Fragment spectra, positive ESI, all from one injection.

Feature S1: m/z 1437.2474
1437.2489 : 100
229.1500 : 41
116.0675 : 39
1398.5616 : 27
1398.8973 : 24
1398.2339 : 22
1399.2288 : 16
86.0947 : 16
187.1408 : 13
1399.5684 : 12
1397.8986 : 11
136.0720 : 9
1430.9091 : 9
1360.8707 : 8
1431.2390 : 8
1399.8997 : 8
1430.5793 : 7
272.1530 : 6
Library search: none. No confident formula. Small ions: 86.0947 C5H12N+. RT = 4.8 min

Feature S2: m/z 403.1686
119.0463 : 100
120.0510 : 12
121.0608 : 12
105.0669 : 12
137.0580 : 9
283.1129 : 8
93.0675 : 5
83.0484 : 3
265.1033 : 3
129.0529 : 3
Tentative composition C22H27O7+. This ion alone may not settle the call. Some main peaks are unassigned, so the spectrum may be mixed. RT = 5.1 min

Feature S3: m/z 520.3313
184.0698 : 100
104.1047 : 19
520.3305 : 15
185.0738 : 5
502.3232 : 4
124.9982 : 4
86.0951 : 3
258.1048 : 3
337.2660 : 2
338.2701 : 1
Tentatively the lipid LPC 18:2 (C26H50NO7P, [M+H]+). RT = 6.3 min.
Assigned peaks: 104.1047 C5H14NO+; 502.3232 C26H49NO6P+ (loss of H2O); 520.3305 precursor

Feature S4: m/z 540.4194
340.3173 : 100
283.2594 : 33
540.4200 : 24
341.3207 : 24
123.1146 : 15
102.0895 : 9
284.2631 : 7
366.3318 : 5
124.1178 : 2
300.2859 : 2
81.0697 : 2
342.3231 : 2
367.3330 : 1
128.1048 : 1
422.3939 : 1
C31H58NO6+; most likely C31H57NO6 as [M+H]+. No structure assigned. RT = 7.4 min.
Possible structures for C31H57NO6 [M+H]+ (probability): CCCCCCCCCCCCCCCC(=O)OCCN1C(C)(C)CC(OC(=O)CCC(=O)O)CC1(C)C (in silico), p=23%; other, p=77%
Assigned peaks: 102.0895 C5H12NO+; 123.1146 C9H15+; 283.2594 C18H35O2+; 340.3173 C21H42NO2+; 366.3318 C23H44NO2+; 540.4200 precursor

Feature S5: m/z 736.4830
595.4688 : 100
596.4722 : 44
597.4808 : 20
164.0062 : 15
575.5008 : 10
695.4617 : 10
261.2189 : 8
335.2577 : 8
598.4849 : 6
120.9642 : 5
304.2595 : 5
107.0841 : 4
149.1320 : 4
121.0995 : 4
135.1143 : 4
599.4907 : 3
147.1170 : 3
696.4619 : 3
Tentatively the lipid PE 36:6 (C41H70NO8P, [M+H]+). RT = 9.2 min.
Assigned peaks: 107.0841 C8H11+; 149.1320 C11H17+; 261.2189 C18H29O+; 304.2595 C20H34NO+; 335.2577 C21H35O3+; 575.5008 C37H67O4+; 595.4688 C39H63O4+; 695.4617 C39H68O8P+ (loss of C2H3N)

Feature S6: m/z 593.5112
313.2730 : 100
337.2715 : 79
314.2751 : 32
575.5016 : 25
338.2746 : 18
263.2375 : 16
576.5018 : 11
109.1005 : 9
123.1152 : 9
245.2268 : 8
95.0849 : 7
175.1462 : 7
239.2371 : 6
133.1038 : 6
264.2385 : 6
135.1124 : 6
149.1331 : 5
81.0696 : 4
Tentative composition C37H69O5+. RT = 10.1 min.
Assigned peaks: 81.0696 C6H9+; 95.0849 C7H11+; 109.1005 C8H13+; 123.1152 C9H15+; 149.1331 C11H17+; 175.1462 C13H19+; 239.2371 C16H31O+; 245.2268 C18H29+; 263.2375 C18H31O+; 313.2730 C19H37O3+; 337.2715 C21H37O3+; 575.5016 C37H67O4+ (loss of H2O)

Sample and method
Organism: Solanum tuberosum
Instrument: maXis
Preparation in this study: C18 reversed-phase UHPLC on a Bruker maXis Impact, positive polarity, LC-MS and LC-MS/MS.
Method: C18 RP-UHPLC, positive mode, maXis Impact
Dataset: Food potato 2018
Tags: Food, potato
